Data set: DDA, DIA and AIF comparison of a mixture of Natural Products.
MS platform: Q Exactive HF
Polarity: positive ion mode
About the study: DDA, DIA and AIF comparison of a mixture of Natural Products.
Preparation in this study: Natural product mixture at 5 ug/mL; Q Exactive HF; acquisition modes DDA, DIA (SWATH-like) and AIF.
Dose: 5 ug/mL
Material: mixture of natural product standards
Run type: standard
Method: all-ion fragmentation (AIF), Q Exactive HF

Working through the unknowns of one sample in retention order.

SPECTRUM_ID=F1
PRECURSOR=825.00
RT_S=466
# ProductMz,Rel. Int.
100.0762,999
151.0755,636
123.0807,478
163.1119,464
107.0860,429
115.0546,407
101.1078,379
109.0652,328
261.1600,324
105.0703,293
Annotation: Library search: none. No confident formula. Fragments with one fitting formula: 163.1119 C11H15O+, 123.0807 C8H11O+, 115.0546 C9H7+, 109.0652 C7H9O+, 107.0860 C8H11+, 105.0703 C8H9+, 101.1078 C5H13N2+, 100.0762 C5H10NO+.

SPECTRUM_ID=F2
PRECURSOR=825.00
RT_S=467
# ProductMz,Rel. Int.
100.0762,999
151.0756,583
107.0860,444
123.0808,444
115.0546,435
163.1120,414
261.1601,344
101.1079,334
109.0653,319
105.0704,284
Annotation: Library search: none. No confident formula. Fragments with one fitting formula: 163.1120 C11H15O+, 123.0808 C8H11O+, 115.0546 C9H7+, 109.0653 C7H9O+, 107.0860 C8H11+, 105.0704 C8H9+, 101.1079 C5H13N2+, 100.0762 C5H10NO+.

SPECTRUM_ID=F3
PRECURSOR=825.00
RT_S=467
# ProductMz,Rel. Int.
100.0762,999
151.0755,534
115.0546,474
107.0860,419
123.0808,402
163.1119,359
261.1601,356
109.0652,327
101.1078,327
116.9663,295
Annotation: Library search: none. No confident formula. Fragments with one fitting formula: 163.1119 C11H15O+, 123.0808 C8H11O+, 115.0546 C9H7+, 109.0652 C7H9O+, 107.0860 C8H11+, 101.1078 C5H13N2+, 100.0762 C5H10NO+.

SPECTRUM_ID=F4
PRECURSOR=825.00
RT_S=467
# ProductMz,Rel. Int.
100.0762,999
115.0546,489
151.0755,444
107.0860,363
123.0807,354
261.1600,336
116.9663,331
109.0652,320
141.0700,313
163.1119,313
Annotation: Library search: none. No confident formula. Fragments with one fitting formula: 163.1119 C11H15O+, 141.0700 C11H9+, 123.0807 C8H11O+, 115.0546 C9H7+, 109.0652 C7H9O+, 107.0860 C8H11+, 100.0762 C5H10NO+.

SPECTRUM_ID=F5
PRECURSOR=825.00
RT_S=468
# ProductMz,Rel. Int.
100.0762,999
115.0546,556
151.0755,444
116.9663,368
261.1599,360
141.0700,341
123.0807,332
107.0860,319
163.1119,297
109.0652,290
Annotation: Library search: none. No confident formula. Fragments with one fitting formula: 163.1119 C11H15O+, 141.0700 C11H9+, 123.0807 C8H11O+, 115.0546 C9H7+, 109.0652 C7H9O+, 107.0860 C8H11+, 100.0762 C5H10NO+.

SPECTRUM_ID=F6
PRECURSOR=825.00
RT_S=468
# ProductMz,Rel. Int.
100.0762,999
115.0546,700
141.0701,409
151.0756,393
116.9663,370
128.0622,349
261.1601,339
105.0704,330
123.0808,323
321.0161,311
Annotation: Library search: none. No confident formula. Fragments with one fitting formula: 141.0701 C11H9+, 123.0808 C8H11O+, 115.0546 C9H7+, 105.0704 C8H9+, 100.0762 C5H10NO+.

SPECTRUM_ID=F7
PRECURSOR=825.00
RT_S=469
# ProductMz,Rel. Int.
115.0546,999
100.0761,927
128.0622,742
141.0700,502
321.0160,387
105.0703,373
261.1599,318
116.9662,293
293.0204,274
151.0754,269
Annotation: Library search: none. No confident formula. Fragments with one fitting formula: 141.0700 C11H9+, 115.0546 C9H7+, 105.0703 C8H9+, 100.0761 C5H10NO+.

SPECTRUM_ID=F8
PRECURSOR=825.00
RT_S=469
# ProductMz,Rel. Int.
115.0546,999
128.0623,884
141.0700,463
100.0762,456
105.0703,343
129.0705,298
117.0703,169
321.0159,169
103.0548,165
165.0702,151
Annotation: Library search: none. No confident formula. Fragments with one fitting formula: 141.0700 C11H9+, 129.0705 C10H9+, 117.0703 C9H9+, 115.0546 C9H7+, 105.0703 C8H9+, 103.0548 C8H7+, 100.0762 C5H10NO+.
